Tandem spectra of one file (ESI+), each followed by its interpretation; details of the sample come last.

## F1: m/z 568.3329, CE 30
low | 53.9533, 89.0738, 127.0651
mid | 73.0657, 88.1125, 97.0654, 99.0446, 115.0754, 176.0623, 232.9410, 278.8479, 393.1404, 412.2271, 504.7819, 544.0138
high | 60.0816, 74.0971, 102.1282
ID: Small ions: 115.0754 C6H11O2+, 102.1282 C6H16N+, 99.0446 C5H7O2+, 97.0654 C6H9O+, 88.1125 C5H14N+, 74.0971 C4H12N+. Eluted at 0.5 min.

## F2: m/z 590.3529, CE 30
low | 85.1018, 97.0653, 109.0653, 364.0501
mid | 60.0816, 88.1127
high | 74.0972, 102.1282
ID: Ranked ion formulas (unconfirmed): C29H52NO11+ (score 0.80, explains 79%). If C29H52NO11+: main product ions: 109.0653 C7H9O+, 97.0653 C6H9O+, 85.1018 C6H13+. Eluted at 0.7 min.

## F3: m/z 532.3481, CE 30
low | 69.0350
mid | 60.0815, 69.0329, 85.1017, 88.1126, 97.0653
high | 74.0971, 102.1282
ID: Ranked ion formulas (unconfirmed): C27H50NO9+ (score 0.80, explains 86%). If C27H50NO9+: fragment formulas: 97.0653 C6H9O+, 85.1017 C6H13+, 69.0329 C4H5O+. Eluted at 0.6 min.

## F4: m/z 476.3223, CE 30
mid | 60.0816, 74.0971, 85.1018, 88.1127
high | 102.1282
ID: Ranked ion formulas (unconfirmed): C24H46NO8+ (score 0.90, explains 100%). Small ions: 102.1282 C6H16N+, 88.1127 C5H14N+, 85.1018 C6H13+, 74.0971 C4H12N+, 60.0816 C3H10N+. Eluted at 0.8 min.

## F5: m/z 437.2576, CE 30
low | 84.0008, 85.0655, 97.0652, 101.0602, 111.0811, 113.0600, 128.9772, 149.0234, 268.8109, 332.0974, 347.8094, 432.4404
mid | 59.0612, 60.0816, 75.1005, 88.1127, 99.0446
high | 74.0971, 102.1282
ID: Small ions: 113.0600 C6H9O2+, 102.1282 C6H16N+, 99.0446 C5H7O2+, 88.1127 C5H14N+, 74.0971 C4H12N+, 60.0816 C3H10N+, 59.0612 C2H7N2+. Eluted at 0.7 min.

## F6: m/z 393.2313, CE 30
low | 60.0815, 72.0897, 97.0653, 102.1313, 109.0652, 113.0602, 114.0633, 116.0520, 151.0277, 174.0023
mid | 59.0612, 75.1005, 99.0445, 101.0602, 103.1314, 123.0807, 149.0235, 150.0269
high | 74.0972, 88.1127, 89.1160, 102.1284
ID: Small ions: 123.0807 C8H11O+, 113.0602 C6H9O2+, 109.0652 C7H9O+, 102.1284 C6H16N+, 101.0602 C5H9O2+, 99.0445 C5H7O2+, 97.0653 C6H9O+, 88.1127 C5H14N+, 74.0972 C4H12N+, 60.0815 C3H10N+, 59.0612 C2H7N2+. Eluted at 0.5 min.

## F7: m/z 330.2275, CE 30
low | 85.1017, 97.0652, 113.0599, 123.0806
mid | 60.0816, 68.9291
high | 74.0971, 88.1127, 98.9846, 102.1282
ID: Best ion formula, uncertain: C17H32NO5+. Another ion of the same compound would help confirm this. Eluted at 0.6 min.
Peaks: 60.0816: C3H10N+; 74.0971: C4H12N+; 85.1017: C6H13+; 88.1127: C5H14N+; 97.0652: C6H9O+; 102.1282: C6H16N+; 113.0599: C6H9O2+; 123.0806: C8H11O+

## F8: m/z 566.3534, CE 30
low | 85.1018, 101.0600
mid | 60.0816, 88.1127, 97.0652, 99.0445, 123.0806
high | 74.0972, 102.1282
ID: Ranked ion formulas (unconfirmed): C27H52NO11+ (score 0.63, explains 81%). If C27H52NO11+: main product ions: 123.0806 C8H11O+, 101.0600 C5H9O2+, 99.0445 C5H7O2+, 97.0652 C6H9O+, 85.1018 C6H13+. Eluted at 0.5 min.

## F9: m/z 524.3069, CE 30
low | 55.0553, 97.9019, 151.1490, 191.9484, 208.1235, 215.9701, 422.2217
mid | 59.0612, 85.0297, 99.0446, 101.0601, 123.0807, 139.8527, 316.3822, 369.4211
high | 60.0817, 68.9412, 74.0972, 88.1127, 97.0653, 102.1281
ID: Small ions: 151.1490 C11H19+, 123.0807 C8H11O+, 102.1281 C6H16N+, 101.0601 C5H9O2+, 99.0446 C5H7O2+, 97.0653 C6H9O+, 88.1127 C5H14N+, 74.0972 C4H12N+, 59.0612 C2H7N2+. Eluted at 0.5 min.

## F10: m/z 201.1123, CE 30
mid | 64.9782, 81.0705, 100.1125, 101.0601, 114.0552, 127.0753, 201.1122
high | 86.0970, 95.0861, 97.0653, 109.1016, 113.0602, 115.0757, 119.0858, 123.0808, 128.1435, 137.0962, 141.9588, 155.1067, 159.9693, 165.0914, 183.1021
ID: Neutral losses: H2O to 183.1021, 2 H2O to 165.0914, CH2O2 to 155.1067, CH2O2 + H2O to 137.0962. Small ions: 155.1067 C9H15O2+, 137.0962 C9H13O+, 127.0753 C7H11O2+, 123.0808 C8H11O+, 115.0757 C6H11O2+, 113.0602 C6H9O2+, 109.1016 C8H13+, 101.0601 C5H9O2+, 97.0653 C6H9O+, 95.0861 C7H11+, 81.0705 C6H9+. Eluted at 0.5 min.

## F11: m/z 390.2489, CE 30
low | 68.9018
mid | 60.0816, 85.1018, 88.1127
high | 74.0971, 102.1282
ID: Best ion formula, uncertain: C19H36NO7+. The spectrum may be mixed. Eluted at 0.5 min.
Peaks: 85.1018: C6H13+

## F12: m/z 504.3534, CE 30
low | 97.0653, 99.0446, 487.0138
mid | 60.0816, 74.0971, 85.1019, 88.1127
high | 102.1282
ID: Ranked ion formulas (unconfirmed): C26H50NO8+ (score 0.87, explains 90%). If C26H50NO8+: fragments: 102.1282 C6H16N+, 99.0446 C5H7O2+, 97.0653 C6H9O+, 88.1127 C5H14N+, 85.1019 C6H13+, 74.0971 C4H12N+, 60.0816 C3H10N+. Eluted at 0.7 min.

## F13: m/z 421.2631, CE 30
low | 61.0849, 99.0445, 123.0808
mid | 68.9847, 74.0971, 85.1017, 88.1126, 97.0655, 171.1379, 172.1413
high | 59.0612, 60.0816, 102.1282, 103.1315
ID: Small ions: 102.1282 C6H16N+, 99.0445 C5H7O2+, 97.0655 C6H9O+, 88.1126 C5H14N+, 85.1017 C6H13+, 74.0971 C4H12N+, 60.0816 C3H10N+, 59.0612 C2H7N2+. Eluted at 0.7 min.

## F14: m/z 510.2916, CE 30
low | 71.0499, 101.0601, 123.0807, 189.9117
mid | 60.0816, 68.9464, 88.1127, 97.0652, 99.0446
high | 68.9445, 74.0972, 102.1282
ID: Small ions: 123.0807 C8H11O+, 102.1282 C6H16N+, 101.0601 C5H9O2+, 99.0446 C5H7O2+, 97.0652 C6H9O+, 88.1127 C5H14N+, 74.0972 C4H12N+, 71.0499 C4H7O+, 60.0816 C3H10N+. Eluted at 0.5 min.

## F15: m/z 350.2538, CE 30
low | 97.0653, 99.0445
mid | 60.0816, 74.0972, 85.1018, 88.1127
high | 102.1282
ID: Best ion formula, uncertain: C17H36NO6+. The spectrum may be mixed. Eluted at 0.7 min.
Peaks: 85.1018: C6H13+; 97.0653: C6H9O+; 99.0445: C5H7O2+

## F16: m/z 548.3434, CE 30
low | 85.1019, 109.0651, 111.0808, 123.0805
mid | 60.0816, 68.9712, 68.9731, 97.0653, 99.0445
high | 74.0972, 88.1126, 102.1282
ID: Ranked ion formulas (unconfirmed): C27H50NO10+ (score 0.76, explains 76%). If C27H50NO10+: fragments: 123.0805 C8H11O+, 111.0808 C7H11O+, 109.0651 C7H9O+, 99.0445 C5H7O2+, 97.0653 C6H9O+, 85.1019 C6H13+. Eluted at 0.5 min.

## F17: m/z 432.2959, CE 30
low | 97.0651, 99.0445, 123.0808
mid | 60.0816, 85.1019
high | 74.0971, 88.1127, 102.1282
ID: Best ion formula, uncertain: C22H42NO7+. Eluted at 0.6 min.
Peaks: 85.1019: C6H13+; 97.0651: C6H9O+; 99.0445: C5H7O2+; 123.0808: C8H11O+

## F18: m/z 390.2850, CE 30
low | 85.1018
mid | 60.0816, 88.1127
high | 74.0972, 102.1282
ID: Small ions: 102.1282 C6H16N+, 88.1127 C5H14N+, 85.1018 C6H13+, 74.0972 C4H12N+, 60.0816 C3H10N+. The spectrum may be mixed. Eluted at 0.7 min.

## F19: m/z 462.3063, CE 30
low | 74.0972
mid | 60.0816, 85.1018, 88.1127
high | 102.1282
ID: Ranked ion formulas (unconfirmed): C23H44NO8+ (score 0.90, explains 100%). Small ions: 102.1282 C6H16N+, 88.1127 C5H14N+, 85.1018 C6H13+, 74.0972 C4H12N+, 60.0816 C3H10N+. Eluted at 0.6 min.

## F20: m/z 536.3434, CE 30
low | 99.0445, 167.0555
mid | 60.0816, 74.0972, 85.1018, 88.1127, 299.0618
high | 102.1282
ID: Ranked ion formulas (unconfirmed): C26H50NO10+ (score 0.86, explains 84%). If C26H50NO10+: fragment formulas: 167.0555 C5H11O6+, 99.0445 C5H7O2+, 85.1018 C6H13+. Eluted at 0.8 min.

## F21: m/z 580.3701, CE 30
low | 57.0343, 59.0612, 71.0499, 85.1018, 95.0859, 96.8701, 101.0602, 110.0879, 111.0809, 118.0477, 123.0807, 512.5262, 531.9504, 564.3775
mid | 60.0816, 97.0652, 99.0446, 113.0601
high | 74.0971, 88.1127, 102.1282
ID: Ranked ion formulas (unconfirmed): C28H54NO11+ (score 0.58, explains 79%). If C28H54NO11+: fragment formulas: 123.0807 C8H11O+, 113.0601 C6H9O2+, 111.0809 C7H11O+, 101.0602 C5H9O2+, 99.0446 C5H7O2+, 97.0652 C6H9O+, 95.0859 C7H11+, 85.1018 C6H13+, 71.0499 C4H7O+, 57.0343 C3H5O+. The spectrum may be mixed. Eluted at 0.5 min.

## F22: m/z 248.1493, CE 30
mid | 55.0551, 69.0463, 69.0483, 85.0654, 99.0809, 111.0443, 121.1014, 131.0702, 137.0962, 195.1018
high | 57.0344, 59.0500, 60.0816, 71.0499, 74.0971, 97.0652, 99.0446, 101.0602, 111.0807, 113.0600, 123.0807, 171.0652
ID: Best ion formula, uncertain: C11H22NO5+. Eluted at 0.8 min.
Peaks: 55.0551: C4H7+; 57.0344: C3H5O+; 59.0500: C3H7O+; 71.0499: C4H7O+; 85.0654: C5H9O+; 97.0652: C6H9O+; 99.0446: C5H7O2+; 99.0809: C6H11O+; 101.0602: C5H9O2+; 111.0443: C6H7O2+; 111.0807: C7H11O+; 113.0600: C6H9O2+; 121.1014: C9H13+; 123.0807: C8H11O+; 131.0702: C6H11O3+; 137.0962: C9H13O+; 171.0652: C8H11O4+ loss of C3H11NO; 195.1018: C11H15O3+ loss of 2 H2O + NH3

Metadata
Species: Homo sapiens
MS platform: Thermo Q Exactive Orbitrap
Sample metadata: material: pancreatic cancer cells; strain: MiaPaCa-2; extract: methanol/MTBE/water lipid extraction (upper MTBE phase); chromatography: Reversed phase; Cadenza CD-C18 HPLC column (3.0 μm) 2.0 mm i.d. x 150 mm length (Imtakt, CD025)
Data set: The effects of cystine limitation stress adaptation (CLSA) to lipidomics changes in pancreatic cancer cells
